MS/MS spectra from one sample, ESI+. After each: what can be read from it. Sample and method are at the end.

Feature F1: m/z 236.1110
159.0654 (999, C7H11O4+ loss of C2H7NO2), 190.1228 (954), 119.0730 (167), 172.1122 (103)
ID: [M+NH4]+ of C9H14O6, probably triacetin, CC(=O)OCC(COC(C)=O)OC(C)=O. A better scan would help confirm this. (p = 0.71). tR 230 s.
Structure candidates for C9H14O6 [M+NH4]+, most likely first: triacetin, CC(=O)OCC(COC(C)=O)OC(C)=O: 71% | 1,1-diacetyloxypropan-2-yl acetate, CC(=O)OC(C)C(OC(C)=O)OC(C)=O: 3% | something else: 26%

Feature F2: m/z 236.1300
190.1227 (999, C12H16NO+ loss of CH2O2), 159.0653 (467), 236.1285 (186, C13H18NO3+ precursor), 119.0730 (158, C8H9N+•), 172.1121 (105, C12H14N+ loss of CH2O2 + H2O), 120.0810 (38)
ID: Ion C13H18NO3+, likely [M+H]+ of C13H17NO3; structure open. (p = 0.90). tR 224 s.
Structure candidates for C13H17NO3 [M+H]+, most likely first: CCc1ccccc1OC(=O)C1CC(O)CN1: 11% | something else: 89%

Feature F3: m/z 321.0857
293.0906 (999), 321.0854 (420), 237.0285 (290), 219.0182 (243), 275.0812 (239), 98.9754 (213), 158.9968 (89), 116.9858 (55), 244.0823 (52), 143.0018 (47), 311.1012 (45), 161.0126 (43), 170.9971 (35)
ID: Likely metal adduct ion. (p = 0.86). tR 227 s.

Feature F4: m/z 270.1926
270.1924 (999, C12H24N5O2+ precursor), 211.1442 (754, C11H19N2O2+ loss of CH5N3), 183.1493 (216, C10H19N2O+ loss of C2H5N3O), 156.0292 (190), 253.1659 (143, C12H21N4O2+ loss of NH3), 98.0600 (47, C5H8NO+ loss of C7H16N4O), 128.0341 (26), 182.1653 (25), 210.1599 (23)
ID: [M+H]+ of C12H23N5O2; a weak lead is cyclo(L-Leu-Arg), CC(C)CC1NC(=O)C(CCCNC(=N)N)NC1=O or something close to it. Likely class: Carboxylic acids and derivatives. (p = 0.51). tR 231 s.
Structure candidates for C12H23N5O2 [M+H]+, most likely first: cyclo(L-Leu-Arg), CC(C)CC1NC(=O)C(CCCNC(=N)N)NC1=O: 36% | CCC(C)C1NC(=O)C(CCCNC(=N)N)NC1=O (in silico): 8% | something else: 56%

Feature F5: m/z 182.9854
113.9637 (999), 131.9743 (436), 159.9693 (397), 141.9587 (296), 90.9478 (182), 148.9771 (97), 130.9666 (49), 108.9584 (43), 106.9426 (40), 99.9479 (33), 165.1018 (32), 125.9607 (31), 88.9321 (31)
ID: Probably not a sample metabolite as such: iron adduct ion, FeC5H7N2O2+. (p = 0.91). tR 229 s.

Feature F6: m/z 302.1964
102.0914 (999, C5H12NO+), 302.1962 (814, C15H28NO5+ precursor), 123.1171 (337, C9H15+ loss of C6H13NO5), 84.0808 (36), 237.9095 (33), 128.1076 (33)
ID: [M+H]+ of C15H27NO5; best candidate, uncertain: CC1(C)CC(OC(=O)CCC(=O)O)CC(C)(C)N1CCO. (p = 0.65). tR 222 s.
Structure candidates for C15H27NO5 [M+H]+, most likely first: CC1(C)CC(OC(=O)CCC(=O)O)CC(C)(C)N1CCO: 65% | CC1(C)CC(O)CC(C)(C)N1CCOC(=O)CCC(=O)O: 5% | CCON1C(C)(C)CC(OC(=O)CCC(=O)O)CC1(C)C: 4% | CC(O)N1C(C)(C)CC(OC(=O)CCC(=O)O)CC1(C)C: 3% | something else: 23%

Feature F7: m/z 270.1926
270.1924 (999, C12H24N5O2+ precursor), 211.1442 (835, C11H19N2O2+ loss of CH5N3), 183.1493 (233, C10H19N2O+ loss of C2H5N3O), 253.1659 (142, C12H21N4O2+ loss of NH3), 156.0292 (116), 98.0601 (51, C5H8NO+ loss of C7H16N4O), 210.1600 (30), 182.1652 (25)
ID: [M+H]+ of C12H23N5O2; a weak lead is cyclo(L-Leu-Arg), CC(C)CC1NC(=O)C(CCCNC(=N)N)NC1=O or something close to it. Likely class: Carboxylic acids and derivatives. (p = 0.51). tR 226 s.
Structure candidates for C12H23N5O2 [M+H]+, most likely first: cyclo(L-Leu-Arg), CC(C)CC1NC(=O)C(CCCNC(=N)N)NC1=O: 36% | CCC(C)C1NC(=O)C(CCCNC(=N)N)NC1=O (in silico): 8% | something else: 56%

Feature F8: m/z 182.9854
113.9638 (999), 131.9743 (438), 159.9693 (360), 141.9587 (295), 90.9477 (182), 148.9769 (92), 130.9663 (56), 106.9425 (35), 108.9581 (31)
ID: Probably not a sample metabolite as such: iron adduct ion, FeC5H7N2O2+. (p = 0.91). tR 224 s.

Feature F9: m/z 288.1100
260.1127 (999, C11H18NO6+ loss of CO), 128.1071 (762, C7H14NO+ loss of C5H4O6), 242.1027 (429, C11H16NO5+ loss of CH2O2), 288.1090 (309, C12H18NO7+ precursor), 214.1073 (164, C10H16NO4+ loss of C2H2O3), 129.1149 (158), 146.0442 (73, C5H8NO4+ loss of C7H10O3), 156.1022 (71, C8H14NO2+ loss of C4H4O5), 224.0916 (71, C11H14NO4+ loss of CH2O2 + H2O), 128.0343 (57, C5H6NO3+ loss of C7H12O4), 232.1179 (48, C10H18NO5+ loss of C2O2), 168.1023 (46, C9H14NO2+ loss of C3H4O5), 174.0400 (41, C6H8NO5+ loss of C6H10O2), 130.0503 (40), 158.0446 (34), 270.0965 (32), 226.1244 (31), 86.0961 (30)
ID: Ion formula probably C12H18NO7+. (p = 0.79). tR 230 s.

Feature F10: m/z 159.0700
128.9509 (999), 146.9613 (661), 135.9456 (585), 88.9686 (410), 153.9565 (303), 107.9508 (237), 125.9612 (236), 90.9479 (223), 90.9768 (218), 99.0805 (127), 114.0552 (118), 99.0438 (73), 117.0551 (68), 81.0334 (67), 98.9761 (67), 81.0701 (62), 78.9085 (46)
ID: Likely inorganic or metal-containing ion. (p = 0.80). tR 235 s.

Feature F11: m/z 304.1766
304.1763 (999, C15H22N5O2+ precursor), 245.1286 (886, C14H17N2O2+ loss of CH5N3), 217.1339 (296, C13H17N2O+ loss of C2H5N3O), 287.1497 (178, C15H19N4O2+ loss of NH3), 98.0601 (78, C5H8NO+), 244.1453 (57, C14H18N3O+ loss of CH4N2O), 200.1069 (54, C13H14NO+ loss of C2H8N4O), 120.0809 (45, C8H10N+ loss of C7H12N4O2)
ID: [M+H]+ of C15H21N5O2; probably N=C(N)NCCCC1NC(=O)C(Cc2ccccc2)NC1=O or a near isomer. (p = 0.74). tR 232 s.
Structure candidates for C15H21N5O2 [M+H]+, most likely first: N=C(N)NCCCC1NC(=O)C(Cc2ccccc2)NC1=O: 74% | something else: 26%

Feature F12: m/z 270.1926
270.1923 (999, C12H24N5O2+ precursor), 211.1442 (802, C11H19N2O2+ loss of CH5N3), 183.1493 (234, C10H19N2O+ loss of C2H5N3O), 253.1659 (151, C12H21N4O2+ loss of NH3), 156.0292 (64), 98.0601 (49, C5H8NO+ loss of C7H16N4O), 182.1652 (31), 210.1601 (30)
ID: [M+H]+ of C12H23N5O2; a weak lead is cyclo(L-Leu-Arg), CC(C)CC1NC(=O)C(CCCNC(=N)N)NC1=O or something close to it. Likely class: Carboxylic acids and derivatives. (p = 0.51). tR 220 s.
Structure candidates for C12H23N5O2 [M+H]+, most likely first: cyclo(L-Leu-Arg), CC(C)CC1NC(=O)C(CCCNC(=N)N)NC1=O: 36% | CCC(C)C1NC(=O)C(CCCNC(=N)N)NC1=O (in silico): 8% | something else: 56%

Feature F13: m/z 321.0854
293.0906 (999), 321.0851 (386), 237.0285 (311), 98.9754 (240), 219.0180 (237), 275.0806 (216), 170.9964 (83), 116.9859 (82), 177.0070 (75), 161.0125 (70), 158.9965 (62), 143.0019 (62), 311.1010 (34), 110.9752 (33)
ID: Likely metal adduct ion. (p = 0.86). tR 222 s.

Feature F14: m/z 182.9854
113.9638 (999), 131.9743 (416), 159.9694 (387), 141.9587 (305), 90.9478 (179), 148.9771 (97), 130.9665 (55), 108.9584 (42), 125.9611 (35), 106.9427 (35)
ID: Probably not a sample metabolite as such: iron adduct ion, FeC5H7N2O2+. (p = 0.91). tR 234 s.

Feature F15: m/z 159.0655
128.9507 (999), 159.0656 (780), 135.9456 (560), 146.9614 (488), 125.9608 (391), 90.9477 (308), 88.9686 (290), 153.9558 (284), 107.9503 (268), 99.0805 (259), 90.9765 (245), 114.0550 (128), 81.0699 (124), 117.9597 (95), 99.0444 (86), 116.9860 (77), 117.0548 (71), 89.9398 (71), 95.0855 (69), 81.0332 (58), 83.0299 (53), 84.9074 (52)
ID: Likely inorganic or metal-containing ion. (p = 0.80). tR 223 s.

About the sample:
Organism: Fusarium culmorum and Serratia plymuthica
Instrument: Q-Exactive
Preparation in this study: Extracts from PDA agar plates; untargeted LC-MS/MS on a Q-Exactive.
This injection: medium: PDA agar; treatment: co-culture interaction zone
Data set: Fusarium - Serratia Interaction
